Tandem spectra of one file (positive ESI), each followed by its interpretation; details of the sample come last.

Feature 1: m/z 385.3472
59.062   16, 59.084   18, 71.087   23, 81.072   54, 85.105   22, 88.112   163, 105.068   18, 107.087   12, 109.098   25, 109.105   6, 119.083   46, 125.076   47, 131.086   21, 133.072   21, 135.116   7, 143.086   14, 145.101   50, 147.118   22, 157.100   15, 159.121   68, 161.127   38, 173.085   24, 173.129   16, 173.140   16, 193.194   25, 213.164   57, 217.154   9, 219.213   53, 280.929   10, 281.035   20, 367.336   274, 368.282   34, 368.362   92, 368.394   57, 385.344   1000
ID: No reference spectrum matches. No confident formula. By mass alone: 147.118 C11H15+, 145.101 C11H13+, 143.086 C11H11+, 131.086 C10H11+, 88.112 C5H14N+. Eluted at 225 s.

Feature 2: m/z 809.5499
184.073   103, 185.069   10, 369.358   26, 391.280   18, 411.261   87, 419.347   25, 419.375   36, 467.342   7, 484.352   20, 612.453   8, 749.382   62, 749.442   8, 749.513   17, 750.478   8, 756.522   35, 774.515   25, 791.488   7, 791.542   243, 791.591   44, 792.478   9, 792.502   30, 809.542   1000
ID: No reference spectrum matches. No confident formula. Neutral losses: H2O to 791.542, H2O + NH3 to 774.515. Eluted at 248 s.

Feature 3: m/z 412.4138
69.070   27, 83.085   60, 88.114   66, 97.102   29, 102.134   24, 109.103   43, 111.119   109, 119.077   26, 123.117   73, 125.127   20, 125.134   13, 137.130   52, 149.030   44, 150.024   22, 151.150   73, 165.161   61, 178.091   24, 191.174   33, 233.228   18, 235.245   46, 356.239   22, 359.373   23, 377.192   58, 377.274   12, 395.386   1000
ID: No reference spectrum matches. No confident formula. By mass alone: 123.117 C9H15+, 83.085 C6H11+. Eluted at 231 s.

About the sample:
Study design: Plasma metabolomics of high and low capacity running rats fed ad libitum or calorie restricted (40%) for one year. Animals were sampled fed or fasted. The aim is to link caloric restriction effects to intrinsic oxidative capacity.
Run details: run type: pooled QC; method: reversed phase LC-QTOF
Project: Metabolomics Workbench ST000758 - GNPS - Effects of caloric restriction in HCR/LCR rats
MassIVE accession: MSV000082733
